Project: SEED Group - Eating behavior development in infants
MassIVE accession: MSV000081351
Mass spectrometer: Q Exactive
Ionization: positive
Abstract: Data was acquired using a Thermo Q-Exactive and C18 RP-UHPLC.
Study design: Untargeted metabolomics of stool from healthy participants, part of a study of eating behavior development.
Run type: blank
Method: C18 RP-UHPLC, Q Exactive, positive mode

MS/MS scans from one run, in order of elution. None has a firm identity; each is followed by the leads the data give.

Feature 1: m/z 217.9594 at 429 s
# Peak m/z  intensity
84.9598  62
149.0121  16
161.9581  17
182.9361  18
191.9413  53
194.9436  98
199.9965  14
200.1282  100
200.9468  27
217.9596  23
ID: Reads as inorganic or metal-containing ion.

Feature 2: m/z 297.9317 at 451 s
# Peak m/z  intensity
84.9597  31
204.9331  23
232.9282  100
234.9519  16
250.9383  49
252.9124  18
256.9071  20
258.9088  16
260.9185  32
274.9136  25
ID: Reads as inorganic or metal-containing ion.

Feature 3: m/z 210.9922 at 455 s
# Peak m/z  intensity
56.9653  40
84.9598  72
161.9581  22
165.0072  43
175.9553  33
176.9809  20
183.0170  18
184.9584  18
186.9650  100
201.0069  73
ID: Precursor loses H2O + NH3 to 175.9553.

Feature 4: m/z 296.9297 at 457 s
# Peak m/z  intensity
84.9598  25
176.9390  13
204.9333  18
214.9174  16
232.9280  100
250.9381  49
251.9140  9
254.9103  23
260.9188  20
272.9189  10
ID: Reads as inorganic or metal-containing ion.

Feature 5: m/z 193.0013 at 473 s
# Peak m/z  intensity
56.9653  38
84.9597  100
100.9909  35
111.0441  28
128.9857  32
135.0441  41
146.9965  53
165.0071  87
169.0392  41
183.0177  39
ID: Reads as calcium adduct ion (CaC4H9O6+).

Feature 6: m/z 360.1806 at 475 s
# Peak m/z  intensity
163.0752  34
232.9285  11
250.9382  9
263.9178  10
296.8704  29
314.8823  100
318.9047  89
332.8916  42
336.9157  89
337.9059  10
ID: Ion formula probably C20H26NO5+. This spectrum alone may not be enough to confirm it. Much of the strong signal is not assigned to this ion.

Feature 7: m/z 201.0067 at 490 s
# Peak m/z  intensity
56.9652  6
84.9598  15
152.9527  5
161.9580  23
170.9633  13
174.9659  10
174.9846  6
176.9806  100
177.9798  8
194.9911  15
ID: Reads as inorganic or metal-containing ion.

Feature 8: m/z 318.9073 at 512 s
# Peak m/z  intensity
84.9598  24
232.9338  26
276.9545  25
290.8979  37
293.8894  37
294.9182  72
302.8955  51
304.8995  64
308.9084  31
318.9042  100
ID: Reads as inorganic or metal-containing ion.

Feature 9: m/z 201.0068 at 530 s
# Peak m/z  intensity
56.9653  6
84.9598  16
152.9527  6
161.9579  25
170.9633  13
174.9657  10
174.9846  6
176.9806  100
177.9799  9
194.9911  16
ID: Reads as inorganic or metal-containing ion.

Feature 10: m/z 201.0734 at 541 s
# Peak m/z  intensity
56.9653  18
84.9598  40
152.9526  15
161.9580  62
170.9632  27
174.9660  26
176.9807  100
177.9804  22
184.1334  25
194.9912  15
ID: Unassigned.

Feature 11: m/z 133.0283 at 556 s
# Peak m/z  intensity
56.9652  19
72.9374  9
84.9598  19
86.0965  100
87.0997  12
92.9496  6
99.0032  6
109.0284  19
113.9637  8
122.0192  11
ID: No confident match or formula.

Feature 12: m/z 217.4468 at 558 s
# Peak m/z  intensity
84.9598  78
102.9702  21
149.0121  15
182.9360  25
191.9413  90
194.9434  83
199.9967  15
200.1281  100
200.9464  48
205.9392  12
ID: No confident match or formula.

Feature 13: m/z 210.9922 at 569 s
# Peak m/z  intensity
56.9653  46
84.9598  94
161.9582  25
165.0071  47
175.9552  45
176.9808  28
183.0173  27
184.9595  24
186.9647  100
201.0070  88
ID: Precursor loses H2O + NH3 to 175.9552.
